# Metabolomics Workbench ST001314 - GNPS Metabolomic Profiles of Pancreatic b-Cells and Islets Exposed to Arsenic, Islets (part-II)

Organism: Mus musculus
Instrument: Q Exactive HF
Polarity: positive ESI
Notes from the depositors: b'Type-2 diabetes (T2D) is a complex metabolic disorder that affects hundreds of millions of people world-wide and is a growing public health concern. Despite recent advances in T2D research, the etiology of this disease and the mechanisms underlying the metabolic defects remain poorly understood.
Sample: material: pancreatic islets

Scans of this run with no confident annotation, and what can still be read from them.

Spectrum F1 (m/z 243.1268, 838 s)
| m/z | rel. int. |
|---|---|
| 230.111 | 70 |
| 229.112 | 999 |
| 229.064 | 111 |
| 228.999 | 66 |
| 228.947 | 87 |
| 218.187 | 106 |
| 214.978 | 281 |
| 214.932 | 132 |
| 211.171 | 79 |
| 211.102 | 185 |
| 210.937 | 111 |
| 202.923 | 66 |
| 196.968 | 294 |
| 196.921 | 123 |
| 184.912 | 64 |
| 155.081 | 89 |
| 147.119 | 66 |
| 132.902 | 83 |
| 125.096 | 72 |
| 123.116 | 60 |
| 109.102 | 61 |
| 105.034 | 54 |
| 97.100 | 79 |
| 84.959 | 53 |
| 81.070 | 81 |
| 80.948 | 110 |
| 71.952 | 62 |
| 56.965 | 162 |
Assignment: Not annotated.

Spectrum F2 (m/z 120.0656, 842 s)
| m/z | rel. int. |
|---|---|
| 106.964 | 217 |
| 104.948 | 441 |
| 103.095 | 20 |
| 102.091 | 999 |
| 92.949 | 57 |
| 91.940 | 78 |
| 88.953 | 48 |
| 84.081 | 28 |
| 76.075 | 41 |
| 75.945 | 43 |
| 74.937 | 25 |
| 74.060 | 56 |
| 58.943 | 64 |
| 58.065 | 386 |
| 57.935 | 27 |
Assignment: C4H10NO3+; most likely C4H9NO3 as [M+H]+. No structure assigned.

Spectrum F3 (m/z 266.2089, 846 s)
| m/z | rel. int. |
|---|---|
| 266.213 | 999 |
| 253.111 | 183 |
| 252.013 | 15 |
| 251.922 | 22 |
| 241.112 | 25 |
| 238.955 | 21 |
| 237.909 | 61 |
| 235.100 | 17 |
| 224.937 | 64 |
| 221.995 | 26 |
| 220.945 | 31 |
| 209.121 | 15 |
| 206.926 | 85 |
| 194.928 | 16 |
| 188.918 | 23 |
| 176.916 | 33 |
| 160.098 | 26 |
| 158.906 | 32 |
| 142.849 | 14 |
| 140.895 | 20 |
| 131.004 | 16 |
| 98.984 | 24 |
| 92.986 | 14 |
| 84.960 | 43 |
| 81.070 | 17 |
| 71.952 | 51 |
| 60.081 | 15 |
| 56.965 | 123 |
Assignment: Unknown.

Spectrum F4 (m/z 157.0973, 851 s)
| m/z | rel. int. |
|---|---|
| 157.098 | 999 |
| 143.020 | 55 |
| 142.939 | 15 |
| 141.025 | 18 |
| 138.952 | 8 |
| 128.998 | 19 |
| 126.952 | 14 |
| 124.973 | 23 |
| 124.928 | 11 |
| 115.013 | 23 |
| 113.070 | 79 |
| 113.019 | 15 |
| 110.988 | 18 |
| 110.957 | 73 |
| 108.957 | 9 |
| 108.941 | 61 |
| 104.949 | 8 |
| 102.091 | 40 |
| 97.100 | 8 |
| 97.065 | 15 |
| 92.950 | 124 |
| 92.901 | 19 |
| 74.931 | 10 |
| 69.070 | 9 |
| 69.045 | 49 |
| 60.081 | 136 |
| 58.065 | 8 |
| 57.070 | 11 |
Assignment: Ion formula probably C7H13N2O2+.

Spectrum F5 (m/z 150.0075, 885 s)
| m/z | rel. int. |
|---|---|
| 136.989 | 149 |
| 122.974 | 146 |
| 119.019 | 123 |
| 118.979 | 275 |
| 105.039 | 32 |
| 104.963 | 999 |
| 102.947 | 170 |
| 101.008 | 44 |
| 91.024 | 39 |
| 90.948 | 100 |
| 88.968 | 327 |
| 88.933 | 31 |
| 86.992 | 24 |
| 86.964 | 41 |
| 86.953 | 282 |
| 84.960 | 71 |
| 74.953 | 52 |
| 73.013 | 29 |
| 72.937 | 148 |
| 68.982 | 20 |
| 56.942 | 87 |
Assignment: Reads as inorganic or metal-containing ion. (p = 0.80)

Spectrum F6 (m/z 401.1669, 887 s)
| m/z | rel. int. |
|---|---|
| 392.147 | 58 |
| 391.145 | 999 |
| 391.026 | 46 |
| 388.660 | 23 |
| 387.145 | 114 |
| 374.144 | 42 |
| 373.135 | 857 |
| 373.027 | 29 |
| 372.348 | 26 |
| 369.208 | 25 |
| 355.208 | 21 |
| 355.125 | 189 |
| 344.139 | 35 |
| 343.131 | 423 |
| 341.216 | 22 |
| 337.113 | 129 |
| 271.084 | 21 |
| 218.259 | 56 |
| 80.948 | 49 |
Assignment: Mass differences fit C2H4 to 373.135, C2H6O to 355.125.

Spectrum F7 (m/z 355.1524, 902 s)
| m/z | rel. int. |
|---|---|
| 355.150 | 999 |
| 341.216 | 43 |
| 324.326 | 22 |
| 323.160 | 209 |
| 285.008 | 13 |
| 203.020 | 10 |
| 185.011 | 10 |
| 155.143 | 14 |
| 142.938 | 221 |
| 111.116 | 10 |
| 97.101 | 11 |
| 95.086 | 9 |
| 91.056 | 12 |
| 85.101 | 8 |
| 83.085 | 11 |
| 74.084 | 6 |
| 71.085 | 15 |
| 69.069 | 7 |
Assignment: No confident match or formula.

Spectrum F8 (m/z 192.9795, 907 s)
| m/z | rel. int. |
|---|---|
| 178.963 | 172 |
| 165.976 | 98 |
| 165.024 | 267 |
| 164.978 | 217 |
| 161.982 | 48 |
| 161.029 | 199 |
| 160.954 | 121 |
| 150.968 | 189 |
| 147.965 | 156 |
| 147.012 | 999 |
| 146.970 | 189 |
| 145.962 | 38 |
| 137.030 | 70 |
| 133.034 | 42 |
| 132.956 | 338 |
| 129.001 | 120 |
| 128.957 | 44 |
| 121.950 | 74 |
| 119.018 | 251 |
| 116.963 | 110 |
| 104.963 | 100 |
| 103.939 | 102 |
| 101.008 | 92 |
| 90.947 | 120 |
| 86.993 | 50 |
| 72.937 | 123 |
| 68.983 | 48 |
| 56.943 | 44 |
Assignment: Reads as inorganic or metal-containing ion. (p = 0.80)

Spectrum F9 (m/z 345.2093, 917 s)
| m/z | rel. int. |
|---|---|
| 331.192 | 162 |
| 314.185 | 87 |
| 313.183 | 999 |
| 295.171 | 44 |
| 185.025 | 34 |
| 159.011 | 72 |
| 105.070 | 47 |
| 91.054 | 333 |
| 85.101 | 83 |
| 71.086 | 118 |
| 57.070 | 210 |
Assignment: Mass differences fit CH4O to 313.183. Candidate ion formulas, none certain: C18H33O4S+ (62% of fragment height).

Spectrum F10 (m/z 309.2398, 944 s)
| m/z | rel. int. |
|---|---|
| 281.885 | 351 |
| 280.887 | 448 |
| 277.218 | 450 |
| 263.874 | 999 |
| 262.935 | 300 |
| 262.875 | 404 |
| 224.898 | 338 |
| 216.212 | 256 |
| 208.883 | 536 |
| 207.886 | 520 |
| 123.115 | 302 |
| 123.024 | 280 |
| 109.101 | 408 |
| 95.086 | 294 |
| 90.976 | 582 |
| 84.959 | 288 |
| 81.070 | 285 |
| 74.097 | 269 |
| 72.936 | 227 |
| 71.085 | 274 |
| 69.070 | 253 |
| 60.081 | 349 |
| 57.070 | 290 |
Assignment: No confident match or formula.

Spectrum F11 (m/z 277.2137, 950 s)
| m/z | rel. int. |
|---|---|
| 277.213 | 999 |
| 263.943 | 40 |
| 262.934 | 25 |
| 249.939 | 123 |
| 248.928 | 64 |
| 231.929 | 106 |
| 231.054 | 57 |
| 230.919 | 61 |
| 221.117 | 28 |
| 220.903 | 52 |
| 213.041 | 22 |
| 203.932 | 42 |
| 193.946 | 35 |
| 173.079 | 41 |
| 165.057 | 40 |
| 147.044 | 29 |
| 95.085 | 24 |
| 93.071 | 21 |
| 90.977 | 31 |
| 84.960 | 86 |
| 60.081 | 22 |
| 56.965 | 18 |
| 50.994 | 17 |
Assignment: No annotation.

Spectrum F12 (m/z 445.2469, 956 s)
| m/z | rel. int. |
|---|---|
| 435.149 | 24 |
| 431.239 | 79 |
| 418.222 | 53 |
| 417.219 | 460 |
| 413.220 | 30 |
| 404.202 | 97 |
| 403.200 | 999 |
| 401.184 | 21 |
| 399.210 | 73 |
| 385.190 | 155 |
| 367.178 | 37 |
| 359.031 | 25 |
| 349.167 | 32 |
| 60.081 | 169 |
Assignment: Mass differences fit C3H6 to 403.200.
